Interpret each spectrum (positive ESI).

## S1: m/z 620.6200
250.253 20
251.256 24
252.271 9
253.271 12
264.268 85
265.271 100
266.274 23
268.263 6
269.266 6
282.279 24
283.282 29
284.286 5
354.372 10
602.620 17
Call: Ion formula probably C41H80NO2+. The selected precursor is its M+2 isotope peak. Observed at 24.8 min.

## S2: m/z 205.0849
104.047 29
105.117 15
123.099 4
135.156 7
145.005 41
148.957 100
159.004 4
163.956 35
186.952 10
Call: Ion formula probably C12H13O3+. This scan alone may not settle the call. Some main peaks are unassigned, so the spectrum may be mixed. Observed at 24.8 min.

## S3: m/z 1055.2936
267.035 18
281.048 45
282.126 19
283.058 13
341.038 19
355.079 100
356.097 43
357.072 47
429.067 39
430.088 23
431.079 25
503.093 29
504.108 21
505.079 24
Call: Reads as siloxane background ion. This scan alone may not settle the call. Confidence 0.93. Observed at 24.8 min.

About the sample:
Source: Homo sapiens
Mass spectrometer: LTQ Velos ETD
This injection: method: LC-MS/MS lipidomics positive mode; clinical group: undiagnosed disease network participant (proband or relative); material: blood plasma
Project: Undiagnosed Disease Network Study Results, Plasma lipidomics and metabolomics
